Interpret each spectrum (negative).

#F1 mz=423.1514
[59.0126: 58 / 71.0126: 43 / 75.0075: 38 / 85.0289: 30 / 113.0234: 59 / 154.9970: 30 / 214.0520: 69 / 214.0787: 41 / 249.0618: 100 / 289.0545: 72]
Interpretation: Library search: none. Candidate ion formulas, none certain: C18H23N4O8- (96% of fragment height). The spectrum may be mixed. Retention time: 313 s. Collision energy 40.

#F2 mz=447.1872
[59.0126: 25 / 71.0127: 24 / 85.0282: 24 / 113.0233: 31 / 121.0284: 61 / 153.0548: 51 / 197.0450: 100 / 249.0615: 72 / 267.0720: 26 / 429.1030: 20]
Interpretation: C20H31O11-; most likely C19H30O9 as [M+HCOO]-. No structure assigned. (p = 0.75) The spectrum may be mixed. Retention time: 313 s. Collision energy 40.
Peak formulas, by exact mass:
- 59.0126: C2H3O2-
- 71.0127: C3H3O2-
- 85.0282: C4H5O2-
- 113.0233: C5H5O3-
- 121.0284: C7H5O2-
- 153.0548: C8H9O3-
- 197.0450: C9H9O5-

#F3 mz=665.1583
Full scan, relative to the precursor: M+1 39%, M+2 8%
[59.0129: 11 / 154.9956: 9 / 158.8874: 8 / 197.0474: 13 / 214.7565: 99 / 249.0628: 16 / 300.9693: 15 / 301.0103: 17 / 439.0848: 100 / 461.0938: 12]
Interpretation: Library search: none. No formula scored well. Retention time: 313 s. Collision energy 40.

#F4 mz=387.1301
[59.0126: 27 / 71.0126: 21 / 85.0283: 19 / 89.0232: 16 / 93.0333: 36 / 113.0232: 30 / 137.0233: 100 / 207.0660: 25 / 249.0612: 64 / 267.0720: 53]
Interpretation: C17H23O10-; most likely C17H24O10 as [M-H]-. No structure assigned. (p = 0.82) The spectrum may be mixed. Retention time: 314 s. Collision energy 40.
Peak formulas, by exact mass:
- 59.0126: C2H3O2-
- 71.0126: C3H3O2-
- 85.0283: C4H5O2-
- 89.0232: C3H5O3-
- 93.0333: C6H5O-
- 113.0232: C5H5O3-
- 137.0233: C7H5O3-

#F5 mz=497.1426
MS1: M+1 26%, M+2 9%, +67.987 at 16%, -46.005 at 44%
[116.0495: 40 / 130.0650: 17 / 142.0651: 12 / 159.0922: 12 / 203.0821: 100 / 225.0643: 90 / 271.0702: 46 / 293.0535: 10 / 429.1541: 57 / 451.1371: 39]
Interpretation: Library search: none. No formula scored well. Retention time: 314 s. Collision energy 40.

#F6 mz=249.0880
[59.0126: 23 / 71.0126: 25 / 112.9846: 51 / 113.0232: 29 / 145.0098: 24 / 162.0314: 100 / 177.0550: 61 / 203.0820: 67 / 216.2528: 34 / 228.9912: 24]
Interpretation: Tentative composition C12H13N2O4-. (p = 0.88) The spectrum may be mixed. Retention time: 314 s. Collision energy 40.
Peak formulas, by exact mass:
- 59.0126: C2H3O2-
- 71.0126: C3H3O2-
- 113.0232: C5H5O3-
- 162.0314: C9H6O3-•
- 177.0550: C10H9O3- loss of C2H4N2O
- 203.0820: C11H11N2O2- loss of CH2O2

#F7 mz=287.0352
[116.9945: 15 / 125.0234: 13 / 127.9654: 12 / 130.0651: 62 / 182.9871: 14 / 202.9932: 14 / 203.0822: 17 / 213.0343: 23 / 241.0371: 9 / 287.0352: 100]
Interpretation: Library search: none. No formula scored well. Precursor loses C2H2O3 to 213.0343. The spectrum may be mixed. Retention time: 314 s. Collision energy 40.

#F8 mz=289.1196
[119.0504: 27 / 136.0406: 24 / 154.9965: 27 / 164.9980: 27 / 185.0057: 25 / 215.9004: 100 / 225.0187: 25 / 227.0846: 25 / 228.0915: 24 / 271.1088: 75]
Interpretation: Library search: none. No formula scored well. The spectrum may be mixed. Retention time: 314 s. Collision energy 40.

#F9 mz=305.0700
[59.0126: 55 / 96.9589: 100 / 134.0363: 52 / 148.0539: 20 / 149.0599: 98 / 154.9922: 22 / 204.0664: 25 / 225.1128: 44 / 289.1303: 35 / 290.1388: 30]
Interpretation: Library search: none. No formula scored well. The spectrum may be mixed. Retention time: 314 s. Collision energy 40.

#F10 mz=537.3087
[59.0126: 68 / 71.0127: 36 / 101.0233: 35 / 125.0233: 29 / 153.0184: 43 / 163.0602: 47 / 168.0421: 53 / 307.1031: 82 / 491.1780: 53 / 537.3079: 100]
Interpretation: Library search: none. No formula scored well. The spectrum may be mixed. Retention time: 314 s. Collision energy 40.

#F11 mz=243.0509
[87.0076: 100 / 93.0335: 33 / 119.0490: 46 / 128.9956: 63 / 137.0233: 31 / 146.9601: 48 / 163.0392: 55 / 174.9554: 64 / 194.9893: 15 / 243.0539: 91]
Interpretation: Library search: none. No formula scored well. The spectrum may be mixed. Retention time: 315 s. Collision energy 40.

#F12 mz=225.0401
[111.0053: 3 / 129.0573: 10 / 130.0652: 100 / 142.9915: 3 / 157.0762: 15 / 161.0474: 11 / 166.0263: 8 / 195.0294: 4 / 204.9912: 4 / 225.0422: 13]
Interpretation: Tentative composition C10H9O6-. This ion alone may not settle the call. The spectrum may be mixed. Retention time: 315 s. Collision energy 40.

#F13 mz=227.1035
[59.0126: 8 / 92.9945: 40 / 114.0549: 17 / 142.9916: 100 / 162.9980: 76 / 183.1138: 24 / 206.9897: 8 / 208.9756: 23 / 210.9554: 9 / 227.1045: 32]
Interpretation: Composition C10H15N2O4-; not identified further. Possibly formed in the source. Some main peaks are unassigned, so the spectrum may be mixed. The spectrum may be mixed. Retention time: 315 s. Collision energy 40.

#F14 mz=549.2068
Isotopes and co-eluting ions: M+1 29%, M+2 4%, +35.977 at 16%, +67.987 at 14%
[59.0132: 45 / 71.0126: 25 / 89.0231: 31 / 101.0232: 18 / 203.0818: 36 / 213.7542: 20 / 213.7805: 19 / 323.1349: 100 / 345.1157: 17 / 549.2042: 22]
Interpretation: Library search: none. No formula scored well. Retention time: 315 s. Collision energy 40.

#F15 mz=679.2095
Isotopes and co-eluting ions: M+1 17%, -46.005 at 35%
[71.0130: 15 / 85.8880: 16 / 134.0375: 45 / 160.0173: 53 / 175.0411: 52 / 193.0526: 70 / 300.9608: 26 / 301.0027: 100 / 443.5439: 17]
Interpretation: Tentative composition C28H39O19-. A better scan would help confirm this. Retention time: 315 s. Collision energy 40.

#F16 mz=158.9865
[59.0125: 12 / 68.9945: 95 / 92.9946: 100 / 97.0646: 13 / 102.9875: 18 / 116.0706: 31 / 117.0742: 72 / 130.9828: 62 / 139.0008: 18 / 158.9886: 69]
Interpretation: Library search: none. No formula scored well. The spectrum may be mixed. Retention time: 315 s. Collision energy 40.

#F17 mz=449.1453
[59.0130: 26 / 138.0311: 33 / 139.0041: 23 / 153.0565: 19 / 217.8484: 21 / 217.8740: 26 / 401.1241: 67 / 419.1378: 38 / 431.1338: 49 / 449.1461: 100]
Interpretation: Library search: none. No formula scored well. The spectrum may be mixed. Retention time: 316 s. Collision energy 40.

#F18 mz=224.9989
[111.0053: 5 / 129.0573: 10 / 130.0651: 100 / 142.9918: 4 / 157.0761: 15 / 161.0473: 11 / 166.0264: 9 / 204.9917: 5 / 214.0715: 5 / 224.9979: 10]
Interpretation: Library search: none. No formula scored well. The spectrum may be mixed. Retention time: 316 s. Collision energy 40.

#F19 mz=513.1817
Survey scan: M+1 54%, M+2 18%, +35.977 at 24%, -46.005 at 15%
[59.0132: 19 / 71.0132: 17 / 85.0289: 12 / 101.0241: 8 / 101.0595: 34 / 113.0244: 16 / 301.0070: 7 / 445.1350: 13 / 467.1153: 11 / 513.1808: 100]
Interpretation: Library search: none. No formula scored well. Retention time: 316 s. Collision energy 40.

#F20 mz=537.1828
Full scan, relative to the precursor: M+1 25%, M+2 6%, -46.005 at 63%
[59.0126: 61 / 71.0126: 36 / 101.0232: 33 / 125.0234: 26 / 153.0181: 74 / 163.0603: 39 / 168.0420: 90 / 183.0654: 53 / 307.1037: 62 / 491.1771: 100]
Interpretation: Composition C22H33O15-; not identified further. Class: Organooxygen compounds. (p = 1.00). Retention time: 316 s. Collision energy 40.
Peak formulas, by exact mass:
- 59.0126: C2H3O2-
- 71.0126: C3H3O2-
- 101.0232: C4H5O3-
- 125.0234: C6H5O3-
- 153.0181: C7H5O4-
- 163.0603: C6H11O5-
- 168.0420: C8H8O4-•
- 183.0654: C9H11O4-

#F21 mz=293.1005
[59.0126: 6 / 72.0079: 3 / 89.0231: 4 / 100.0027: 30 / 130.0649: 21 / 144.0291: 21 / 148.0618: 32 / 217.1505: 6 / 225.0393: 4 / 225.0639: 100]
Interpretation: Tentative composition C11H13N6O4-. (p = 0.55) The spectrum may be mixed. Retention time: 316 s. Collision energy 40.
Peak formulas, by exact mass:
- 59.0126: C2H3O2-
- 89.0231: C3H5O3-
- 100.0027: C3H2NO3-
- 144.0291: C5H6NO4-
- 148.0618: C6H6N5-

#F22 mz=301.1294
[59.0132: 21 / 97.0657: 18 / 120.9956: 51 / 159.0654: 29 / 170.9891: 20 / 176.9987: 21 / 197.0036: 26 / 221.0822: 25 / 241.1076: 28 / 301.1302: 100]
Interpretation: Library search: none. No formula scored well. Precursor loses C2H4O2 to 241.1076. The spectrum may be mixed. Retention time: 317 s. Collision energy 40.

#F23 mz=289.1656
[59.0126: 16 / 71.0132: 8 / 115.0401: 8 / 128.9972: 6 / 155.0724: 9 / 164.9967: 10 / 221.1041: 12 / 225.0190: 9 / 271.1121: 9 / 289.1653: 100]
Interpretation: Tentative composition C14H25O6-. The spectrum may be mixed. Retention time: 317 s. Collision energy 40.

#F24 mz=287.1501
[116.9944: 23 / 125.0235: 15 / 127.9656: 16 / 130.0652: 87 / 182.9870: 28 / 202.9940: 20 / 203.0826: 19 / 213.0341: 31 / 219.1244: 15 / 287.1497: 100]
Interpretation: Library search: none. No formula scored well. The spectrum may be mixed. Retention time: 317 s. Collision energy 40.

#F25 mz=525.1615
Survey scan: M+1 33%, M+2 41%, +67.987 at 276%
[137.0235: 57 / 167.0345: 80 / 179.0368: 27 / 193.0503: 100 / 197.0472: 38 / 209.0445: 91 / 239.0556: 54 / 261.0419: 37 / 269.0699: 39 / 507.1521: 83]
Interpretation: Composition C24H29O13-; not identified further. A better scan would help confirm this. Retention time: 317 s. Collision energy 40.

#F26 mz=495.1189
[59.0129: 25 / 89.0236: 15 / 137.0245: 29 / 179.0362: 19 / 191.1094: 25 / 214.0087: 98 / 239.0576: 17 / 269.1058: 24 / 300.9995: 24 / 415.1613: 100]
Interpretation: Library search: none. No formula scored well. The spectrum may be mixed. Retention time: 317 s. Collision energy 40.

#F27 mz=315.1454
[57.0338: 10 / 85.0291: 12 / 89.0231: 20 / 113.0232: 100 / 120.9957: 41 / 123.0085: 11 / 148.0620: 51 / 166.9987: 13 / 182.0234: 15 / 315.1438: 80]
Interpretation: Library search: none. No formula scored well. The spectrum may be mixed. Retention time: 317 s. Collision energy 40.

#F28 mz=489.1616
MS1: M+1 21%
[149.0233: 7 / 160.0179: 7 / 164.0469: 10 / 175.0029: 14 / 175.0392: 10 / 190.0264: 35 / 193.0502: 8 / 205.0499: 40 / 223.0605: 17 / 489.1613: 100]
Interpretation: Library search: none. No formula scored well. Retention time: 317 s. Collision energy 40.

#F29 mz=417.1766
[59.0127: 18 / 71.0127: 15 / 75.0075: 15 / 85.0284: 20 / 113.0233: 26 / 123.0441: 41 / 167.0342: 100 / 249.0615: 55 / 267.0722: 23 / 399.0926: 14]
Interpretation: Tentative composition C19H29O10-. This ion alone may not settle the call. (p = 0.80) The spectrum may be mixed. Retention time: 318 s. Collision energy 40.
Peak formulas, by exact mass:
- 59.0127: C2H3O2-
- 71.0127: C3H3O2-
- 75.0075: C2H3O3-
- 85.0284: C4H5O2-
- 113.0233: C5H5O3-
- 123.0441: C7H7O2-
- 167.0342: C8H7O4-

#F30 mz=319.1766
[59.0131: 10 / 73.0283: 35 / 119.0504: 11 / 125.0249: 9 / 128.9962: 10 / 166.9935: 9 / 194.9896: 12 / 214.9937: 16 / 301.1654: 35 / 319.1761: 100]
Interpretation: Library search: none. No formula scored well. The spectrum may be mixed. Retention time: 318 s. Collision energy 40.

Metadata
Sample origin: Triticum aestivum
MS platform: Thermo Q Exactive HF-X Orbitrap
Sample metadata: material: grain; method: negative polarity, C18; extract: 80% methanol; strain: Zhengmai 7698; sample source: wheat grains; chromatography: Reversed phase; Thermo Hypersil GOLD C18 (100 x 2.1mm, 1.9um)
Data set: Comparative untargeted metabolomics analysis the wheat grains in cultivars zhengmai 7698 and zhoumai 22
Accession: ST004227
